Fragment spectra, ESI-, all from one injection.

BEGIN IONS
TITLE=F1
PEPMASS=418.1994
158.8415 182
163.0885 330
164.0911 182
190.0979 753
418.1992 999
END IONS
C22H24N7O2-; most likely C22H25N7O2 as [M-H]-. No structure assigned. This scan alone may not settle the call. Retention 5.4 min.
Structure candidates for C22H25N7O2 [M-H]-, most likely first: 28% Cn1cc(-c2[nH]c3cc(NC(=O)C(N)C4CCCCC4)cc4c3c2C=NNC4=O)cn1 | 72% something else
Peaks: 418.1992 precursor | 190.0979 C10H12N3O- | 163.0885 C9H11N2O-

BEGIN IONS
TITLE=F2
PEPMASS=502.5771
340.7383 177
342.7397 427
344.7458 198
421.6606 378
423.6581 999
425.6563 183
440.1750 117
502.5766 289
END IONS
Likely inorganic or metal-containing ion. Retention 5.3 min.

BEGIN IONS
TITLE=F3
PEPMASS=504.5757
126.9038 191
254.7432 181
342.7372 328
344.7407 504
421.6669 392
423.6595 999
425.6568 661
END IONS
Likely inorganic or metal-containing ion. Retention 5.2 min.

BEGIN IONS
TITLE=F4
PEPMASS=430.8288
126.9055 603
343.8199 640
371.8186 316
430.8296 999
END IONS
Likely inorganic or metal-containing ion. Retention 5.0 min.

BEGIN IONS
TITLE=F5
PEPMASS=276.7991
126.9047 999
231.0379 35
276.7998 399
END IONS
Likely inorganic or metal-containing ion. This scan alone may not settle the call. Retention 0.7 min.

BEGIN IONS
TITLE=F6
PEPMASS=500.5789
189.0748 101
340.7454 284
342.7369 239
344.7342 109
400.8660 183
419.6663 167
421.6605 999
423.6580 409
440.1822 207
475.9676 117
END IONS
Likely inorganic or metal-containing ion. Retention 5.3 min.

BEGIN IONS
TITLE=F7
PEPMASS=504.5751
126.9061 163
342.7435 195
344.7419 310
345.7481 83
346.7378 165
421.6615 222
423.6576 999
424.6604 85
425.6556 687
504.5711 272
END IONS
Likely inorganic or metal-containing ion. Retention 5.3 min.

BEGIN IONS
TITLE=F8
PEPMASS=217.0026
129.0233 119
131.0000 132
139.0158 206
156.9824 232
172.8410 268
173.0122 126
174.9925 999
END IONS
Likely inorganic or metal-containing ion. This scan alone may not settle the call. Retention 0.7 min.

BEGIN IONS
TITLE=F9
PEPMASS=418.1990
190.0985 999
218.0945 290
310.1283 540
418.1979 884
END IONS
C22H24N7O2-; most likely C22H25N7O2 as [M-H]-. No structure assigned. This scan alone may not settle the call. Retention 5.3 min.
Structure candidates for C22H25N7O2 [M-H]-, most likely first: 28% Cn1cc(-c2[nH]c3cc(NC(=O)C(N)C4CCCCC4)cc4c3c2C=NNC4=O)cn1 | 72% something else
Peaks: 418.1979 precursor | 218.0945 C11H12N3O2- | 190.0985 C10H12N3O-

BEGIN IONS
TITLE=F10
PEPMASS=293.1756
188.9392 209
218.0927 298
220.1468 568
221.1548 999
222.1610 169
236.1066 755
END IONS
Tentatively CC(C)(C)C1=CC(O)(CCC(=O)O)C=C(C(C)(C)C)C1=O or a related isomer (C17H26O4, [M-H]-). Retention 5.3 min.
Structure candidates for C17H26O4 [M-H]-, most likely first: 43% CC(C)(C)C1=CC(O)(CCC(=O)O)C=C(C(C)(C)C)C1=O | 10% 2-(3,5-ditert-butyl-4-hydroxyphenoxy)propanoic acid, CC(Oc1cc(C(C)(C)C)c(O)c(C(C)(C)C)c1)C(=O)O | 47% something else
Peaks: 221.1548 C14H21O2- | 220.1468 C14H20O2-•

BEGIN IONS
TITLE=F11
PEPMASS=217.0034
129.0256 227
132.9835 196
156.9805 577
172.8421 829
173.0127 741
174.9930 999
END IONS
Likely inorganic or metal-containing ion. This scan alone may not settle the call. Retention 0.8 min.

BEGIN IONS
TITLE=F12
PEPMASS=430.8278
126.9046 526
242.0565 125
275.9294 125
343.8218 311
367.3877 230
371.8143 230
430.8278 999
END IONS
Likely inorganic or metal-containing ion. Retention 5.0 min.

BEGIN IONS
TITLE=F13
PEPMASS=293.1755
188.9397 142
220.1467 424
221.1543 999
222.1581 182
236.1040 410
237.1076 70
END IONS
C17H25O4-; most likely C17H26O4 as [M-H]-. No structure assigned. Likely class: Prenol lipids. This scan alone may not settle the call. Retention 5.4 min.
Structure candidates for C17H26O4 [M-H]-, most likely first: 27% 6-Gingerol, CCCCCC(O)CC(=O)CCc1ccc(O)c(OC)c1 | 5% Embelin, CCCCCCCC=CCCc1c(O)c(O)cc(O)c1O | 68% something else
Peaks: 221.1543 C14H21O2- | 220.1467 C14H20O2-•

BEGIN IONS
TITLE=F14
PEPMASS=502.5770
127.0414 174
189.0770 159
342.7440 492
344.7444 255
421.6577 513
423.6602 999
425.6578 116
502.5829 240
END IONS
Likely inorganic or metal-containing ion. Retention 5.3 min.

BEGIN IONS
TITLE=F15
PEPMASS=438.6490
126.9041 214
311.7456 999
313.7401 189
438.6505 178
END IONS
Likely inorganic or metal-containing ion. This scan alone may not settle the call. Retention 0.8 min.

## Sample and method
Organism: Asparagopsis taxiformis
Acquired on: Bruker timsTOF
Sample metadata: sampling year: 2021; time: Summer; material: gametophyte thalli; site: Shikmona; temp: 29
Data set: Seasonal Signatures in Asparagopsis taxiformis (Rhodophyta) Holobiont: Linking Epiphytic Microbial Communities, Metabolite Profiles, and Bioactivity
